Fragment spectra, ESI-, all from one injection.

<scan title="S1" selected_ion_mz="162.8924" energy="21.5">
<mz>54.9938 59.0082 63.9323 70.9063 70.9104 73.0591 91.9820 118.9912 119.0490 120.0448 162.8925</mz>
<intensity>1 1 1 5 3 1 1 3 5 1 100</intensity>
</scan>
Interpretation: Reads as inorganic or metal-containing ion. A better scan would help confirm this. The spectrum may be mixed. Eluted at 32.4 min.

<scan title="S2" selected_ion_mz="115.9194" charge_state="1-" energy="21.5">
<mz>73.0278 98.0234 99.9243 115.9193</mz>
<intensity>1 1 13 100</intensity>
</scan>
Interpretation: Reads as inorganic or metal-containing ion. Eluted at 32.4 min.

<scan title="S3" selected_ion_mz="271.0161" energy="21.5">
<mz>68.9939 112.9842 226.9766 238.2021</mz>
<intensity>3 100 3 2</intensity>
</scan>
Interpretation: Reads as inorganic or metal-containing ion. A better scan would help confirm this. Eluted at 32.4 min.

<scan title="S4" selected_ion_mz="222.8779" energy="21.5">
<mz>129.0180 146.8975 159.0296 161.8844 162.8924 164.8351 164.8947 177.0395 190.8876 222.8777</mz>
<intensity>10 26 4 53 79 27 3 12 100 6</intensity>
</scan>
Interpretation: Reads as inorganic or metal-containing ion. Eluted at 32.4 min.

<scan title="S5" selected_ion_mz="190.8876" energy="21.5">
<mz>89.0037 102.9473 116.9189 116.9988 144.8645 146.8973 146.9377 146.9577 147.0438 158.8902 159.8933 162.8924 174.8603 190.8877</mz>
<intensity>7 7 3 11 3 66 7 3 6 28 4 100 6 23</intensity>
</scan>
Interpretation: Reads as inorganic or metal-containing ion. The spectrum may be mixed. Eluted at 32.4 min.

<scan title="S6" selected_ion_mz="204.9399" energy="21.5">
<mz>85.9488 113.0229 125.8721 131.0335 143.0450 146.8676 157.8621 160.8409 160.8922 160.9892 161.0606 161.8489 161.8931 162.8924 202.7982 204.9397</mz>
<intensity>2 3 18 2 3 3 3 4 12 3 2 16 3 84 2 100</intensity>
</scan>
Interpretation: Reads as inorganic or metal-containing ion. Eluted at 32.4 min.

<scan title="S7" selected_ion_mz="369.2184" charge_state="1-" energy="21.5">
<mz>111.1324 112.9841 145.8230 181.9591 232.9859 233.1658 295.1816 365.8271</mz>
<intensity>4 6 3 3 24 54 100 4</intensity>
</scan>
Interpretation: Ranked ion formulas (unconfirmed): C22H29N2O3- (score 0.83, explains 54%). Top candidate: [M-H]- of C22H30N2O3. If C22H29N2O3-: peaks explained: 295.1816 C19H23N2O-, 233.1658 C14H21N2O-. Eluted at 32.4 min.

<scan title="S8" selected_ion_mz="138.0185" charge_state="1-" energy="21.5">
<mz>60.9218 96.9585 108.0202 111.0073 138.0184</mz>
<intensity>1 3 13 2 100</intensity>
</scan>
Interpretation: Reads as inorganic or metal-containing ion. A better scan would help confirm this. Eluted at 32.4 min.

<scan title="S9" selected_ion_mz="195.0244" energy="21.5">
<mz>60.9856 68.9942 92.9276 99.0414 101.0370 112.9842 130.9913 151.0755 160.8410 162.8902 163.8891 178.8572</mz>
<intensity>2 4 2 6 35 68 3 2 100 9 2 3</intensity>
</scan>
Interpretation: Reads as inorganic or metal-containing ion. The spectrum may be mixed. Eluted at 32.4 min.

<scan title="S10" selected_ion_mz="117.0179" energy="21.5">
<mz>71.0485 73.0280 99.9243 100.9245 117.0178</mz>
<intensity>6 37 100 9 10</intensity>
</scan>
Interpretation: Reads as inorganic or metal-containing ion. The spectrum may be mixed. Eluted at 32.4 min.

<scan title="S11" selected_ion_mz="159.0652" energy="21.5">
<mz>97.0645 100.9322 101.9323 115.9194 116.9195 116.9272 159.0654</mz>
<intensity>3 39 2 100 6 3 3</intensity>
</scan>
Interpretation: Reads as inorganic or metal-containing ion. The spectrum may be mixed. Eluted at 32.4 min.

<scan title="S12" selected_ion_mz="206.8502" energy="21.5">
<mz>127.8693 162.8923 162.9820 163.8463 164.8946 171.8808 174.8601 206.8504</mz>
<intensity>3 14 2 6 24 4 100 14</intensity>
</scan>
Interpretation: Reads as inorganic or metal-containing ion. The spectrum may be mixed. Eluted at 32.4 min.

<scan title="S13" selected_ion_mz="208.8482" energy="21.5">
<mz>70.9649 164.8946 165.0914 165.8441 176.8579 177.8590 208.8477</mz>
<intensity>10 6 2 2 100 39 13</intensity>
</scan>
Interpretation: Reads as inorganic or metal-containing ion. Eluted at 32.4 min.

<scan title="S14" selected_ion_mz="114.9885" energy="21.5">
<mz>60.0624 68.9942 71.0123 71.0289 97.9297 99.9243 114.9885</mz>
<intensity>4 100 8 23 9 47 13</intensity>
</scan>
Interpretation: Reads as inorganic or metal-containing ion. A better scan would help confirm this. The spectrum may be mixed. Eluted at 32.4 min.

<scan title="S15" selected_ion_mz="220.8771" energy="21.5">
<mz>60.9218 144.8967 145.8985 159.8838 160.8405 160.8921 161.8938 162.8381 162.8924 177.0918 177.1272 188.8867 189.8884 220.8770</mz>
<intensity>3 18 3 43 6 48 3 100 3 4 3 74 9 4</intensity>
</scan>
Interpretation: Reads as inorganic or metal-containing ion. Eluted at 32.4 min.

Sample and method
Source: Solanum lycopersicum
MS platform: Thermo Q Exactive Plus Orbitrap
Extract: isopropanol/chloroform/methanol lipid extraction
Strain: Moneymaker
Method: C30 reversed phase, negative mode
Material: roots
Treatment: hypoxia (48 h waterlogging)
Sample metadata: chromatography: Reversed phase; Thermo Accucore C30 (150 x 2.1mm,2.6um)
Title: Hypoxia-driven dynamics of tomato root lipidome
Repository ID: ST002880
